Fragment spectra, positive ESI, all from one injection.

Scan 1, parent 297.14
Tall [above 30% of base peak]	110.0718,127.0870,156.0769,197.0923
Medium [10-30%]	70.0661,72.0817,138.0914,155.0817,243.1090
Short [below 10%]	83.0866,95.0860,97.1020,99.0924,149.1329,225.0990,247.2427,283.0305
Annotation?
Small ions: 99.0924 C5H11N2+, 97.1020 C7H13+, 83.0866 C6H11+, 72.0817 C4H10N+, 70.0661 C4H8N+. RT 7.2 min.

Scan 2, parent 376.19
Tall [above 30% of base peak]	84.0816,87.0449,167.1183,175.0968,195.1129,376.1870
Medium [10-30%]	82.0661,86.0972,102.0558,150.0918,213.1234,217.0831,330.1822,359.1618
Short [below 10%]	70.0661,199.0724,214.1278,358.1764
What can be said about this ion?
Small ions: 102.0558 C4H8NO2+, 87.0449 C4H7O2+, 86.0972 C5H12N+, 84.0816 C5H10N+, 82.0661 C5H8N+, 70.0661 C4H8N+. RT 7.1 min.

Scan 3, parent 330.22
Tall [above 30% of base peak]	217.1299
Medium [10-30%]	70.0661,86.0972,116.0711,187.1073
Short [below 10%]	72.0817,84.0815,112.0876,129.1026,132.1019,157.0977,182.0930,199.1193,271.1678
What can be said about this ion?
Small ions: 116.0711 C5H10NO2+, 86.0972 C5H12N+, 84.0815 C5H10N+, 70.0661 C4H8N+. RT 6.9 min.

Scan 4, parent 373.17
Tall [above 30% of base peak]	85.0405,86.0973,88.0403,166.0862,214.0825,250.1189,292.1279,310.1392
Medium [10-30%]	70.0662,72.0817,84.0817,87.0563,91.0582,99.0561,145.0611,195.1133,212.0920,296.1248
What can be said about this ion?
Small ions: 99.0561 C4H7N2O+, 88.0403 C3H6NO2+, 87.0563 C3H7N2O+, 86.0973 C5H12N+, 85.0405 C3H5N2O+, 84.0817 C5H10N+, 72.0817 C4H10N+, 70.0662 C4H8N+. RT 7.3 min.

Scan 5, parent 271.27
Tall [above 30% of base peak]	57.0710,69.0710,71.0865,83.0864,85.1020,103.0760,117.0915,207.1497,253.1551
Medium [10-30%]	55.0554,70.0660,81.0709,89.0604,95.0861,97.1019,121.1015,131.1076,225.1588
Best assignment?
Small ions: 71.0865 C5H11+, 70.0660 C4H8N+, 69.0710 C5H9+, 57.0710 C4H9+, 55.0554 C4H7+. RT 7.0 min.

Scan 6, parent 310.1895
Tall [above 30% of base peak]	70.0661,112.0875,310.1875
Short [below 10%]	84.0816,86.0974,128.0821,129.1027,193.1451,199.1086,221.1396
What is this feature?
Small ions: 86.0974 C5H12N+, 84.0816 C5H10N+, 70.0661 C4H8N+. RT 7.1 min.

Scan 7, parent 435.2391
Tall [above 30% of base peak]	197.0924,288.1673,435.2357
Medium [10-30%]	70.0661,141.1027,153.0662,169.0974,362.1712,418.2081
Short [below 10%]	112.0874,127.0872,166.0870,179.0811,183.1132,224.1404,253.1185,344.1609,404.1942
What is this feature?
Small ions: 70.0661 C4H8N+. RT 7.1 min.

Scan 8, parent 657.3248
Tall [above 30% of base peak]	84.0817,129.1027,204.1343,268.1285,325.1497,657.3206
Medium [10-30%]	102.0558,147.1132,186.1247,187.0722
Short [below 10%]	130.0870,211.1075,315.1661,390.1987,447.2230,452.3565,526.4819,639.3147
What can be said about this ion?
Small ions: 102.0558 C4H8NO2+, 84.0817 C5H10N+. RT 7.0 min.

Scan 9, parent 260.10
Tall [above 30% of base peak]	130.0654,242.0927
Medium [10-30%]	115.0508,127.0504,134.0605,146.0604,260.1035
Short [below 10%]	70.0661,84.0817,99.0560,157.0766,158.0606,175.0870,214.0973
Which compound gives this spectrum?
Small ions: 99.0560 C4H7N2O+, 70.0661 C4H8N+. RT 7.1 min.

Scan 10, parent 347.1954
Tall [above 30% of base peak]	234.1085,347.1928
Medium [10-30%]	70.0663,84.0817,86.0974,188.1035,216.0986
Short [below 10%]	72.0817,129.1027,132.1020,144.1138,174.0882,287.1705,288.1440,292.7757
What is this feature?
Small ions: 86.0974 C5H12N+, 84.0817 C5H10N+, 70.0663 C4H8N+. RT 6.9 min.

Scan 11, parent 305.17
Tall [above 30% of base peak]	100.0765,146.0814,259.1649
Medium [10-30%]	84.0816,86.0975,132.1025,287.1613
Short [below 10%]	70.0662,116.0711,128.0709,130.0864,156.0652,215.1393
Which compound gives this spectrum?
Small ions: 146.0814 C6H12NO3+, 116.0711 C5H10NO2+, 86.0975 C5H12N+, 84.0816 C5H10N+, 70.0662 C4H8N+. RT 7.0 min.

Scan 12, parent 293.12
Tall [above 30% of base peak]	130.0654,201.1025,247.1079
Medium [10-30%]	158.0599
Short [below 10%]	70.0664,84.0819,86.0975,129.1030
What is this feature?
Small ions: 86.0975 C5H12N+, 84.0819 C5H10N+, 70.0664 C4H8N+. RT 7.1 min.

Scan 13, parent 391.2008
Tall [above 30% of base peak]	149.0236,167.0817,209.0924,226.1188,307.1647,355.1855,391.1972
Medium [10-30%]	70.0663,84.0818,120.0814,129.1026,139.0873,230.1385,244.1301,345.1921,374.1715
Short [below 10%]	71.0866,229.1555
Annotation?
Small ions: 84.0818 C5H10N+, 71.0866 C5H11+, 70.0663 C4H8N+. RT 6.9 min.

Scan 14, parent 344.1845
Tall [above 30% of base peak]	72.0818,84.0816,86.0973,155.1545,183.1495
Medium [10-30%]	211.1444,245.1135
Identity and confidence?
Small ions: 155.1545 C9H19N2+, 86.0973 C5H12N+, 84.0816 C5H10N+, 72.0818 C4H10N+. RT 7.3 min.

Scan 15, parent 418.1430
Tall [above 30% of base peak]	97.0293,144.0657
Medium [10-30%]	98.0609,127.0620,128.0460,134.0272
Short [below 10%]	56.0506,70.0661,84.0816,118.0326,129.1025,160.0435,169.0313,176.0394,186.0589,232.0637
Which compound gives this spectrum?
Small ions: 84.0816 C5H10N+, 70.0661 C4H8N+, 56.0506 C3H6N+. RT 7.2 min.

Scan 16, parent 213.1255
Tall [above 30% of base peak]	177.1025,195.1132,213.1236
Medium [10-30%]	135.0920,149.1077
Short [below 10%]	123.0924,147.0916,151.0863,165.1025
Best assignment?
Not annotated. RT 7.0 min.

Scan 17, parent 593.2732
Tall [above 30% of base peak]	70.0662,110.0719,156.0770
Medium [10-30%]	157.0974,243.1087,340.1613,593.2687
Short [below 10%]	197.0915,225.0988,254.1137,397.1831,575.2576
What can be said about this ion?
Small ions: 70.0662 C4H8N+. RT 7.2 min.

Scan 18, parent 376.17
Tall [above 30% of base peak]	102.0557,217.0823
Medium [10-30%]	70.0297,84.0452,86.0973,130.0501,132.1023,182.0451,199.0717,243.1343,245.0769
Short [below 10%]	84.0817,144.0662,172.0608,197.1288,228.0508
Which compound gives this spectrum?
Small ions: 102.0557 C4H8NO2+, 86.0973 C5H12N+, 84.0817 C5H10N+, 84.0452 C4H6NO+, 70.0297 C3H4NO+. RT 7.3 min.

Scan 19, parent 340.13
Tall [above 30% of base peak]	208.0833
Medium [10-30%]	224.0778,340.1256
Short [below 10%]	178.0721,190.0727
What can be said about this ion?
No confident match or formula. RT 7.0 min.

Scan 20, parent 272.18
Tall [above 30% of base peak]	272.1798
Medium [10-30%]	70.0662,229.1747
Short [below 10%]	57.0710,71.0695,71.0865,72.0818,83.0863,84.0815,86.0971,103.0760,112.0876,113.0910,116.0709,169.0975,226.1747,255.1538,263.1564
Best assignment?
Small ions: 86.0971 C5H12N+, 84.0815 C5H10N+, 83.0863 C6H11+, 72.0818 C4H10N+, 71.0865 C5H11+, 70.0662 C4H8N+, 57.0710 C4H9+. RT 7.1 min.

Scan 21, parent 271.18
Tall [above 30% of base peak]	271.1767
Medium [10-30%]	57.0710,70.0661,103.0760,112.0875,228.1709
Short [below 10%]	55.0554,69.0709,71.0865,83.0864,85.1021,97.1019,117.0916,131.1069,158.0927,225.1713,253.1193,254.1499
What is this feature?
Small ions: 97.1019 C7H13+, 85.1021 C6H13+, 83.0864 C6H11+, 71.0865 C5H11+, 70.0661 C4H8N+, 69.0709 C5H9+, 57.0710 C4H9+, 55.0554 C4H7+. RT 7.2 min.

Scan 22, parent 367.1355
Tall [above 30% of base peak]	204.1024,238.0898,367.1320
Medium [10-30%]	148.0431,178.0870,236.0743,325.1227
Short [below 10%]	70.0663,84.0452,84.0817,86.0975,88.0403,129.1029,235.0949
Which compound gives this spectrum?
Small ions: 70.0663 C4H8N+. RT 7.2 min.

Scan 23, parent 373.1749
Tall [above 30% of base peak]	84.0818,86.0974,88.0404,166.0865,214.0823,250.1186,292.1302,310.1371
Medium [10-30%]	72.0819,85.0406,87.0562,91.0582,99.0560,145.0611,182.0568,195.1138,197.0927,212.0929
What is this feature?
Small ions: 99.0560 C4H7N2O+, 88.0404 C3H6NO2+, 87.0562 C3H7N2O+, 86.0974 C5H12N+, 85.0406 C3H5N2O+, 84.0818 C5H10N+, 72.0819 C4H10N+. RT 7.3 min.

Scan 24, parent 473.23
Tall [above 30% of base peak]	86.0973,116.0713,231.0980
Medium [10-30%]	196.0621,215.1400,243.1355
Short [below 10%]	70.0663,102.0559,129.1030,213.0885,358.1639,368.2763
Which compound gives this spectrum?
Small ions: 116.0713 C5H10NO2+, 102.0559 C4H8NO2+, 86.0973 C5H12N+, 70.0663 C4H8N+. RT 7.2 min.

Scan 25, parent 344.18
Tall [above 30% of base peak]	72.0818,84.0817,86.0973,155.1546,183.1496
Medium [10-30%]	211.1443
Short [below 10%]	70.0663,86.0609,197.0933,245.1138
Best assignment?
Small ions: 155.1546 C9H19N2+, 86.0973 C5H12N+, 86.0609 C4H8NO+, 84.0817 C5H10N+, 72.0818 C4H10N+, 70.0663 C4H8N+. RT 7.2 min.

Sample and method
Organism: Streptomyces coelicolor
Mass spectrometer: Diones UltiMate 3000
Study design: UPLC-MS/MS of crude extracts from Streptomyces coelicolor strains, apparently including mutants named actAB, soxR and 511, 145.
Preparation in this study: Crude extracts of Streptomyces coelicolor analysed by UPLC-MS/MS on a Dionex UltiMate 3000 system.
Dataset: Streptomyces data August 2019
